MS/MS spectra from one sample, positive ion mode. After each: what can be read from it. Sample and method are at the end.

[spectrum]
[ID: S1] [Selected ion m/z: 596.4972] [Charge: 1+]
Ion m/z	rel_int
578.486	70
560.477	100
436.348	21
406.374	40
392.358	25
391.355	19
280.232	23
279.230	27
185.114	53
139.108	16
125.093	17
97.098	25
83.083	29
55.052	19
Precursor loses H2O to 578.486, 2 H2O to 560.477. No confident formula. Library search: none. Elutes at 87 s.

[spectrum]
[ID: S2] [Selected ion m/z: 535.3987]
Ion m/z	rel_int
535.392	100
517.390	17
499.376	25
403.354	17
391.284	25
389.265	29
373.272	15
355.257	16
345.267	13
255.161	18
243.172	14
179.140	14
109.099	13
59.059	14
Precursor loses H2O to 517.390. No confident formula. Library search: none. Elutes at 90 s.

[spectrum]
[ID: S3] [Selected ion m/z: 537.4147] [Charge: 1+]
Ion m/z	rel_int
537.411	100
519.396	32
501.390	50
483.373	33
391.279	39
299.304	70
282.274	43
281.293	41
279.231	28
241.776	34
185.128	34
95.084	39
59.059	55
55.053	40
By mass alone: 59.059 C2H7N2+, 55.053 C4H7+. No confident formula. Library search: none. Elutes at 91 s.

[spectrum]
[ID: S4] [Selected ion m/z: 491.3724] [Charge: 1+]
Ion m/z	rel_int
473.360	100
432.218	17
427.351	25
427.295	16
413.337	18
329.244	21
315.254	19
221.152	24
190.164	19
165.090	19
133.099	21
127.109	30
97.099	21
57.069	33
Fragment formulas: 473.360 C30H49O4+, 315.254 C18H35O4+, 165.090 C10H13O2+, 57.069 C4H9+. Tentative composition C30H51O5+. Much of the strong signal is not assigned to this ion. Elutes at 91 s.

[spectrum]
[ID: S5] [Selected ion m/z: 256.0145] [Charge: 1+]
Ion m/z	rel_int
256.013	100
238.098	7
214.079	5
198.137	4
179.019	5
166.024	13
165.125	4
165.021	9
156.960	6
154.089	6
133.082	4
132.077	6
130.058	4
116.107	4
Tentative composition C9H8Cl2N5+. Elutes at 95 s.

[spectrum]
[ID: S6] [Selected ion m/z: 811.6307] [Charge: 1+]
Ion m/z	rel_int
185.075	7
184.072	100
Tentative composition C46H88N2O7P+. Another ion of the same compound would help confirm this. Elutes at 104 s.

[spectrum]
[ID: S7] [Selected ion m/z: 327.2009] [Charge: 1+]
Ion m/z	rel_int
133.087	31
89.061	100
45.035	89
Composition C14H31O8+; not identified further. Another ion of the same compound would help confirm this. Elutes at 108 s.

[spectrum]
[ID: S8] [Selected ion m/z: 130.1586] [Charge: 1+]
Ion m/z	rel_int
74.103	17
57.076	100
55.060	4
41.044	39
Composition C8H20N+; not identified further. Much of the strong signal is not assigned to this ion. Elutes at 109 s.

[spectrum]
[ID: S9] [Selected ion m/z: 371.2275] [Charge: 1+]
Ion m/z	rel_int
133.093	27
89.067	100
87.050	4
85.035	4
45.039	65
Tentative composition C16H35O9+. Much of the strong signal is not assigned to this ion. Elutes at 110 s.

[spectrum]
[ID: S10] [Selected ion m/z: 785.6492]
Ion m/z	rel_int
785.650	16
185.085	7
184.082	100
Tentative composition C45H90N2O6P+. Elutes at 112 s.

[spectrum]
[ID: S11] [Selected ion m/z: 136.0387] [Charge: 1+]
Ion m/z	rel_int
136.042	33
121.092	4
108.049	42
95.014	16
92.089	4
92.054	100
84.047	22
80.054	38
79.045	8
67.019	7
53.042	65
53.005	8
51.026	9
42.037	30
Tentative composition C7H6NO2+. Another ion of the same compound would help confirm this. Much of the strong signal is not assigned to this ion. Elutes at 115 s.

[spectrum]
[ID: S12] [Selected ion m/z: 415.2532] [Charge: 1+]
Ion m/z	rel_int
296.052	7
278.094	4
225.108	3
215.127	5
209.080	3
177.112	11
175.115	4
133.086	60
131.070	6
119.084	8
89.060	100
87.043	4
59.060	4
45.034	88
Main product ions: 215.127 C11H19O4+, 177.112 C8H17O4+, 133.086 C6H13O3+, 131.070 C6H11O3+, 89.060 C4H9O2+, 45.034 C2H5O+. Tentatively Nonaethylene glycol, OCCOCCOCCOCCOCCOCCOCCOCCOCCO or a related isomer (C18H38O10, [M+H]+). (p = 0.64). Elutes at 118 s.
Structure candidates for C18H38O10 [M+H]+, most likely first: Nonaethylene glycol, OCCOCCOCCOCCOCCOCCOCCOCCOCCO 0.35; not listed 0.65

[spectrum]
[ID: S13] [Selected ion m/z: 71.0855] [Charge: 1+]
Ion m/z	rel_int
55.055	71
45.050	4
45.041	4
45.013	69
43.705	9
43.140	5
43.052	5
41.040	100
Composition C5H11+; not identified further. This scan alone may not settle the call. Elutes at 120 s.

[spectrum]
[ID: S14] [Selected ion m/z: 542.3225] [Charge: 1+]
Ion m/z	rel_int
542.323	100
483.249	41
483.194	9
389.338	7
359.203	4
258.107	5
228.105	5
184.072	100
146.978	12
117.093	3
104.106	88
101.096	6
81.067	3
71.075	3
Precursor loses C3H9N to 483.249. By mass alone: 104.106 C5H14NO+. No confident formula. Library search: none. Elutes at 130 s.

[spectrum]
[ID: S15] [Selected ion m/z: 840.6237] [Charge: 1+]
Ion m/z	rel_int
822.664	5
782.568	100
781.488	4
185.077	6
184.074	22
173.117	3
Tentative composition C47H88N2O8P+. Elutes at 145 s.

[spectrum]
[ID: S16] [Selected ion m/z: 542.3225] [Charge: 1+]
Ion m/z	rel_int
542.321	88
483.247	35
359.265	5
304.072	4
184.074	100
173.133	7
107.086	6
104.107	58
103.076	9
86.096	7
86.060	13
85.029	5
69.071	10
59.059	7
Assigned ions: 184.074 C5H15NO4P+, 104.107 C5H14NO+, 86.060 C4H8NO+. A weak lead: LPC 20:5, C28H48NO7P, [M+H]+. (p = 0.64). Elutes at 162 s.

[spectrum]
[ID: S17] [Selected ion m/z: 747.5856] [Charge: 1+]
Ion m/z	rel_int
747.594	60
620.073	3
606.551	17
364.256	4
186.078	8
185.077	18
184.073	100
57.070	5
A weak lead: SM 36:2;O3, C41H81N2O7P, [M+H]+. What was isolated is the M+2 isotope of that ion. (p = 0.56). Elutes at 166 s.

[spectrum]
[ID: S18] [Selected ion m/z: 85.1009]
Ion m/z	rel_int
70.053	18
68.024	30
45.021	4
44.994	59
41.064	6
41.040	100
Composition C6H13+; not identified further. Much of the strong signal is not assigned to this ion. Elutes at 171 s.

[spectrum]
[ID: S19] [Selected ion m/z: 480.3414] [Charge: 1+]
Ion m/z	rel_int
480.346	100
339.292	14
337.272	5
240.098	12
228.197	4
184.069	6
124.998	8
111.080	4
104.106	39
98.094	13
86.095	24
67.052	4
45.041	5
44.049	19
Peaks explained: 104.106 C5H14NO+, 44.049 C2H6N+. Probably LPC O-16:1, C24H50NO6P, as [M+H]+. (p = 0.75). Elutes at 176 s.

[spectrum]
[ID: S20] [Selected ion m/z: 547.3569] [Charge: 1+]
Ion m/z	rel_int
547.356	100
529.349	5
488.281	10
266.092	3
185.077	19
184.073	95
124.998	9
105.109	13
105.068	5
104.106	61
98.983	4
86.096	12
A weak lead: LPC 20:3, C28H52NO7P, [M+H]+. What was isolated is the M+1 isotope of that ion. (p = 0.61). Elutes at 177 s.

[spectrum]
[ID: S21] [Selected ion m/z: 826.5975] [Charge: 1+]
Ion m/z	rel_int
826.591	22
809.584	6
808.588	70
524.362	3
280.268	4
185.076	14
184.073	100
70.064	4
Precursor loses H2O to 808.588. Peaks explained: 808.588 C46H83NO8P+, 184.073 C5H15NO4P+. Ion C46H85NO9P+, likely [M+H]+ of C46H84NO9P; structure open. (p = 0.84). Elutes at 267 s.

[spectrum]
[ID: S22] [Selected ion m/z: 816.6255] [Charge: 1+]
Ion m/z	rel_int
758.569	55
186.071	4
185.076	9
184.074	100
Tentative composition C47H88NNaO6P+. Another ion of the same compound would help confirm this. (p = 0.79). Elutes at 280 s.

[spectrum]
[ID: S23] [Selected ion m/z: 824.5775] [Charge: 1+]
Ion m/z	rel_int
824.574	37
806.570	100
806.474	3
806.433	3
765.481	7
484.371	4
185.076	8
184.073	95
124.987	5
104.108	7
Precursor loses H2O to 806.570. Probably PC 38:5;O, C46H82NO9P, as [M+H]+. (p = 0.87). Elutes at 282 s.

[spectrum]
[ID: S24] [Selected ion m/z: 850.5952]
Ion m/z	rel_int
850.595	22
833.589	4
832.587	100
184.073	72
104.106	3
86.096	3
Precursor loses H2O to 832.587. Fragments: 832.587 C48H83NO8P+, 184.073 C5H15NO4P+. Probably PC 40:6;O, C48H84NO9P, as [M+H]+. (p = 0.87). Elutes at 288 s.

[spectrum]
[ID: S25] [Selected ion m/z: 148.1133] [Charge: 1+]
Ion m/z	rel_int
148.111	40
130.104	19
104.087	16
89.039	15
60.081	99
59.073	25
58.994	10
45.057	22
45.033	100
Precursor loses H2O to 130.104, C3H9N to 89.039. By mass alone: 89.039 C7H5+. No confident formula. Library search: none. Elutes at 288 s.

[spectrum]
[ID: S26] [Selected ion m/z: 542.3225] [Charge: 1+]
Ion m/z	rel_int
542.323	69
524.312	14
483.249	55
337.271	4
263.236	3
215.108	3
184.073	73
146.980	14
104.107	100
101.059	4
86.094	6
Precursor loses H2O to 524.312, C3H9N to 483.249. Assigned ions: 524.312 C28H47NO6P+, 483.249 C25H40O7P+, 184.073 C5H15NO4P+, 104.107 C5H14NO+. Probably LPC 20:5, C28H48NO7P, as [M+H]+. (p = 0.76). Elutes at 304 s.

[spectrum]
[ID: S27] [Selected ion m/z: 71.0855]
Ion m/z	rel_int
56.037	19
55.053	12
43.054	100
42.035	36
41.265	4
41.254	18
Precursor loses C2H4 to 43.054. Composition C5H11+; not identified further. (p = 1.00). Elutes at 305 s.

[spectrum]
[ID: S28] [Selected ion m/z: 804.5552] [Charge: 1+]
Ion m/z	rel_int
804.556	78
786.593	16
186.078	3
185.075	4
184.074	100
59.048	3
Probably PC 38:7, C46H78NO8P, as [M+H]+. This scan alone may not settle the call. (p = 0.74). Elutes at 306 s.

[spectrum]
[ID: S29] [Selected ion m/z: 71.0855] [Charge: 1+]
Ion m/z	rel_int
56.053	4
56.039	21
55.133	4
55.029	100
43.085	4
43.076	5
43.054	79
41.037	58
Precursor loses C2H4 to 43.054. Composition C5H11+; not identified further. Elutes at 308 s.

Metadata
Organism: Homo sapiens
Acquired on: 6545 Q-TOF LC/MS
Sample: dose: 10 uL injection; gradient duration: 120 min
Project: Metabolomics Workbench ST001753 - GNPS Modifying Chromatography Conditions for Improved Unknown Feature Identification in Untargeted Metabolomics
Tags: GNPS
